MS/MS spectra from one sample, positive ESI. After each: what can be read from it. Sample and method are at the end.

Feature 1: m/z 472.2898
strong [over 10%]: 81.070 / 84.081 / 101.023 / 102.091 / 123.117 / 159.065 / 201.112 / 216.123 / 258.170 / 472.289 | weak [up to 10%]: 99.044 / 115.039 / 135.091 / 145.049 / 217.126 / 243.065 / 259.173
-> Ion formula probably C24H42NO8+. A better scan would help confirm this. Retention 271 s.
Peak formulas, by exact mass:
472.289: precursor
258.170: C13H24NO4+
243.065: C14H11O4+
216.123: C10H18NO4+
201.112: C10H17O4+
159.065: C7H11O4+
145.049: C6H9O4+
123.117: C9H15+
115.039: C5H7O3+
102.091: C5H12NO+
101.023: C4H5O3+
99.044: C5H7O2+
84.081: C5H10N+
81.070: C6H9+

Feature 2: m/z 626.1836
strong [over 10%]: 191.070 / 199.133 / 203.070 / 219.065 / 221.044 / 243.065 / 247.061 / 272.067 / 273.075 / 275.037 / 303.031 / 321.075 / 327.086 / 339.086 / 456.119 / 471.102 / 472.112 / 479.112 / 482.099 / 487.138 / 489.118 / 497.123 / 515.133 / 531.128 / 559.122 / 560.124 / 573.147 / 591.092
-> Ion formula probably C31H32NO13+. Another ion of the same compound would help confirm this. Retention 272 s.
Peak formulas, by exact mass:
573.147: C27H27NO13+•
559.122: C30H23O11+ (loss of CH9NO2)
531.128: C29H23O10+ (loss of C2H9NO3)
515.133: C29H23O9+
497.123: C29H21O8+
489.118: C27H21O9+
487.138: C28H23O8+
482.099: C28H18O8+•
479.112: C29H19O7+
456.119: C27H20O7+•
339.086: C19H15O6+
327.086: C18H15O6+
321.075: C19H13O5+
273.075: C15H13O5+
272.067: C15H12O5+•
243.065: C14H11O4+
221.044: C11H9O5+
219.065: C12H11O4+
203.070: C12H11O3+
199.133: C11H19O3+
191.070: C11H11O3+

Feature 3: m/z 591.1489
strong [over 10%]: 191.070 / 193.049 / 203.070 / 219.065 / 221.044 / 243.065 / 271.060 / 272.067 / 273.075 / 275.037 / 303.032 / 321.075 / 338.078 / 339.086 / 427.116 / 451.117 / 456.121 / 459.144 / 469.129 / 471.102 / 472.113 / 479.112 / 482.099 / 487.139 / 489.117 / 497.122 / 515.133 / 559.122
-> Ion C31H27O12+, likely [M+H]+ of C31H26O12; structure open. Retention 272 s.
Peak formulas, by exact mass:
559.122: C30H23O11+ (loss of CH4O)
515.133: C29H23O9+ (loss of C2H4O3)
497.122: C29H21O8+ (loss of C2H6O4)
489.117: C27H21O9+
487.139: C28H23O8+
482.099: C28H18O8+•
479.112: C29H19O7+
472.113: C27H20O8+•
469.129: C28H21O7+
459.144: C27H23O7+
456.121: C27H20O7+•
451.117: C28H19O6+
427.116: C26H19O6+
339.086: C19H15O6+
338.078: C19H14O6+•
321.075: C19H13O5+
273.075: C15H13O5+
272.067: C15H12O5+•
271.060: C15H11O5+
243.065: C14H11O4+
221.044: C11H9O5+
219.065: C12H11O4+
203.070: C12H11O3+
193.049: C10H9O4+
191.070: C11H11O3+

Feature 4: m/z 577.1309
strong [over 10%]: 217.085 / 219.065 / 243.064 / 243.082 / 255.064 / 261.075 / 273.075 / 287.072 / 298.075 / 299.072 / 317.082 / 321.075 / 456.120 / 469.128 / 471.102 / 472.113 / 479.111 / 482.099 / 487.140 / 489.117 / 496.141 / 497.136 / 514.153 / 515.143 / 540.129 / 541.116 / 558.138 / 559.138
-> Ion formula probably C30H25O12+. A better scan would help confirm this. Retention 272 s.

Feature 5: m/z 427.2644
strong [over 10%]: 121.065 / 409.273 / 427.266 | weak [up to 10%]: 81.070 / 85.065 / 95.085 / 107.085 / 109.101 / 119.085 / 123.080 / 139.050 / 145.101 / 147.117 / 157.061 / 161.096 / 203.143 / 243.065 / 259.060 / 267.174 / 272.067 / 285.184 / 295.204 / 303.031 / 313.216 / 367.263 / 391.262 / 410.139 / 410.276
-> Fragments with one fitting formula: 157.061 C6H9N2O3+, 147.117 C11H15+, 145.101 C11H13+, 139.050 C6H7N2O2+, 123.080 C8H11O+, 121.065 C8H9O+, 119.085 C9H11+, 109.101 C8H13+, 107.085 C8H11+, 95.085 C7H11+, 85.065 C5H9O+, 81.070 C6H9+. Retention 273 s.

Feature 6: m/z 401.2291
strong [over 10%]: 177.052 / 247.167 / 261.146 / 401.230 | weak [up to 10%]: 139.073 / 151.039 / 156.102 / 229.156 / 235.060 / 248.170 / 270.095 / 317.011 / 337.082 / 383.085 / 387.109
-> Ion C22H34NaO5+, likely [M+Na]+ of C22H34O5; structure open. Retention 274 s.
Peak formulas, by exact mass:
401.230: precursor
261.146: C14H22NaO3+
247.167: C14H24NaO2+
229.156: C14H22NaO+
177.052: C8H10NaO3+
151.039: C8H7O3+
139.073: C6H12NaO2+

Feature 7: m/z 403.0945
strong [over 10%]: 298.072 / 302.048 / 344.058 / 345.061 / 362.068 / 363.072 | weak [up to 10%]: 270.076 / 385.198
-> Probably not a sample metabolite as such: iron adduct ion, FeC18H23N2O5+. Retention 275 s.

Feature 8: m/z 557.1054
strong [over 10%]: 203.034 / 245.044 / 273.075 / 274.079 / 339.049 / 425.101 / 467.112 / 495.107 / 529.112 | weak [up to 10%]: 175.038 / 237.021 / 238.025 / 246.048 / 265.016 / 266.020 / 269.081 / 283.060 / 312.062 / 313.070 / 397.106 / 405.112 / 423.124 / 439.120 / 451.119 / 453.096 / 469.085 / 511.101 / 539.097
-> Ion C30H21O11+, likely [M+H]+ of C30H20O11; structure open. Retention 276 s.
Peak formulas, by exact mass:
539.097: C30H19O10+ (loss of H2O)
529.112: C29H21O10+ (loss of CO)
511.101: C29H19O9+ (loss of CH2O2)
495.107: C29H19O8+ (loss of CH2O3)
467.112: C28H19O7+ (loss of C2H2O4)
453.096: C27H17O7+
425.101: C26H17O6+
405.112: C27H17O4+
397.106: C25H17O5+
339.049: C18H11O7+
313.070: C17H13O6+
283.060: C16H11O5+
273.075: C15H13O5+
269.081: C16H13O4+
245.044: C13H9O5+
203.034: C11H7O4+
175.038: C10H7O3+

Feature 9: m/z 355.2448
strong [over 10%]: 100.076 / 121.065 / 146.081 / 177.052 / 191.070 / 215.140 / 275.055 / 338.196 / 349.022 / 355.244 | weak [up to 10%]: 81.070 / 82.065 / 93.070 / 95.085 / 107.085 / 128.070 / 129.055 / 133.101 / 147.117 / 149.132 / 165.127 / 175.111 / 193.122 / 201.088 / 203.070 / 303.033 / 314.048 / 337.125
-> Ion formula probably C18H36NaO5+. Another ion of the same compound would help confirm this. Retention 276 s.

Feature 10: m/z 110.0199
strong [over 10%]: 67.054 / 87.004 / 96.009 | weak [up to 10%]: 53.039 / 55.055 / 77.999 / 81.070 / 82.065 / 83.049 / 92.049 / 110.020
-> Unknown. Retention 276 s.

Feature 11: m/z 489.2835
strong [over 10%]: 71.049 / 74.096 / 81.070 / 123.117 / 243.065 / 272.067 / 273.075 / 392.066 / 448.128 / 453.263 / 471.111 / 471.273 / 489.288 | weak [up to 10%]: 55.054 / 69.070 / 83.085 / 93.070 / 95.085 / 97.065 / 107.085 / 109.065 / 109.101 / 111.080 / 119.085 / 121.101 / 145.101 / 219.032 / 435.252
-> Ion formula probably C28H41O7+. Retention 277 s.

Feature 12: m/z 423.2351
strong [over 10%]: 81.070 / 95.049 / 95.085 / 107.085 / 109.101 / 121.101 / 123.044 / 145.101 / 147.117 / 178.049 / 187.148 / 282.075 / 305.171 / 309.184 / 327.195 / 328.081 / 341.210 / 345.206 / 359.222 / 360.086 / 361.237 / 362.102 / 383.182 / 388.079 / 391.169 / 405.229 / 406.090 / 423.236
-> Ion C21H36NaO7+, likely [M+Na]+ of C21H36O7; structure open. A better scan would help confirm this. Retention 277 s.
Peak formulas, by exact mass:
423.236: precursor
345.206: C21H29O4+ (loss of H7NaO3)
327.195: C21H27O3+ (loss of H9NaO4)
305.171: C16H26NaO4+
187.148: C14H19+
147.117: C11H15+
145.101: C11H13+
123.044: C7H7O2+
121.101: C9H13+
109.101: C8H13+
107.085: C8H11+
95.085: C7H11+
95.049: C6H7O+
81.070: C6H9+

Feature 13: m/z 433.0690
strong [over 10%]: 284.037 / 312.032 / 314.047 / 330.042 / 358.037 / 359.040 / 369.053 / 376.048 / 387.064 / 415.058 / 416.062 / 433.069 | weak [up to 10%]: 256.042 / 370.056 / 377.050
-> Probably not a sample metabolite as such: iron adduct ion, FeC18H21N2O7+. Retention 278 s.

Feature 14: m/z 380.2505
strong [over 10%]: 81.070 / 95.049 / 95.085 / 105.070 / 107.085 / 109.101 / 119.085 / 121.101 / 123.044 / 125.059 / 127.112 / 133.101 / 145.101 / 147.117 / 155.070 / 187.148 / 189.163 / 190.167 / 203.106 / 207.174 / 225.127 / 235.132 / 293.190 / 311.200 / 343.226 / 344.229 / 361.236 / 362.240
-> Ion C22H35O5+, likely [M+H]+ of C22H34O5; structure open. The selected precursor is its M+1 isotope peak. Retention 278 s.

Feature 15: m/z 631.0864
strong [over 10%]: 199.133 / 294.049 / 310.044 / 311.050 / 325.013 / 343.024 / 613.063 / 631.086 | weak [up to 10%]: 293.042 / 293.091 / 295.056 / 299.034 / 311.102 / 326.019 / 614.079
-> Ion C30H24NaO12S+, likely [M+Na]+ of C30H24O12S; structure open. A better scan would help confirm this. Retention 278 s.

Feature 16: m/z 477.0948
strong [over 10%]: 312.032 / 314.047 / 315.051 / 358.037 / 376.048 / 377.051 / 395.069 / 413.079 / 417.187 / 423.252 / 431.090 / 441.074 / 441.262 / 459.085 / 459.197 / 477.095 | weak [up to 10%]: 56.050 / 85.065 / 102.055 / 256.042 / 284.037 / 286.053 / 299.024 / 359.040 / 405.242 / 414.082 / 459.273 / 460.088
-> Ion formula probably C21H21N2O9S+. Retention 279 s.
Peak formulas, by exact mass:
477.095: precursor
459.085: C21H19N2O8S+ (loss of H2O)
441.074: C21H17N2O7S+ (loss of 2 H2O)
431.090: C20H19N2O7S+ (loss of CH2O2)
413.079: C20H17N2O6S+ (loss of CH2O2 + H2O)
395.069: C20H15N2O5S+ (loss of CH6O4)
376.048: C17H14NO7S+
358.037: C17H12NO6S+
314.047: C16H12NO4S+
312.032: C16H10NO4S+
286.053: C15H12NO3S+
284.037: C15H10NO3S+
256.042: C14H10NO2S+
102.055: C4H8NO2+
85.065: C5H9O+
56.050: C3H6N+

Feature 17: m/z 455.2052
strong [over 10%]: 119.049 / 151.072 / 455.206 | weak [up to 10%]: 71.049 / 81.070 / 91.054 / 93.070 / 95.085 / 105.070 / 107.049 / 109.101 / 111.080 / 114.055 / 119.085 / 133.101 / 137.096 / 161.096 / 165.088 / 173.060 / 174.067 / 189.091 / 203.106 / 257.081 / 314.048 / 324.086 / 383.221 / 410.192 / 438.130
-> Ion C26H31O7+, likely [M+H]+ of C26H30O7; structure open. A better scan would help confirm this. Retention 279 s.
Peak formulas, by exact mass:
455.206: precursor
383.221: C24H31O4+ (loss of C2O3)
257.081: C15H13O4+
203.106: C13H15O2+
189.091: C12H13O2+
174.067: C11H10O2+•
173.060: C11H9O2+
161.096: C11H13O+
137.096: C9H13O+
133.101: C10H13+
119.085: C9H11+
119.049: C8H7O+
111.080: C7H11O+
109.101: C8H13+
107.049: C7H7O+
105.070: C8H9+
95.085: C7H11+
93.070: C7H9+
91.054: C7H7+
81.070: C6H9+
71.049: C4H7O+

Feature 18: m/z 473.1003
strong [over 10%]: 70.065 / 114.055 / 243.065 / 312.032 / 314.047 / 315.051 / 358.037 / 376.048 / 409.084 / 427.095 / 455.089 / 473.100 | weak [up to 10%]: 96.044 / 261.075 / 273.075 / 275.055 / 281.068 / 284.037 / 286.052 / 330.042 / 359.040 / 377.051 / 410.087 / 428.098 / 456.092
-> Ion C22H21N2O8S+, likely [M+H]+ of C22H20N2O8S; structure open. Retention 279 s.
Peak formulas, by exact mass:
473.100: precursor
455.089: C22H19N2O7S+ (loss of H2O)
427.095: C21H19N2O6S+ (loss of CH2O2)
409.084: C21H17N2O5S+ (loss of CH2O2 + H2O)
376.048: C17H14NO7S+ (loss of C5H7NO)
358.037: C17H12NO6S+
330.042: C16H12NO5S+
314.047: C16H12NO4S+
312.032: C16H10NO4S+
286.052: C15H12NO3S+
284.037: C15H10NO3S+
275.055: C14H11O6+
114.055: C5H8NO2+
96.044: C5H6NO+
70.065: C4H8N+

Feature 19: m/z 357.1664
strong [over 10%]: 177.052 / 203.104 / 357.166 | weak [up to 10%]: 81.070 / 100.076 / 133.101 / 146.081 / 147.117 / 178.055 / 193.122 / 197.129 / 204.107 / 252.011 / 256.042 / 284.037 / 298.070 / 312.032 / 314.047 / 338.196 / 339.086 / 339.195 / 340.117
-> Ion C19H26NaO5+, likely [M+Na]+ of C19H26O5; structure open. Retention 280 s.
Peak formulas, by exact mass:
357.166: precursor
203.104: C11H16NaO2+
193.122: C12H17O2+
177.052: C8H10NaO3+
147.117: C11H15+
133.101: C10H13+
81.070: C6H9+

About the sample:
Species: Alternaria
Mass spectrometer: Q Exactive
Preparation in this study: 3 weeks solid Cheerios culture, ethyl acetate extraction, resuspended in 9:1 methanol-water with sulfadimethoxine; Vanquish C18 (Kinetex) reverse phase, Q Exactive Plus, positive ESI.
Material: fungal culture extract
Time: 3 weeks
Method: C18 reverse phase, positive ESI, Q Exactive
Extract: ethyl acetate
Dataset: Chemical and Genetic Fungal Diversity
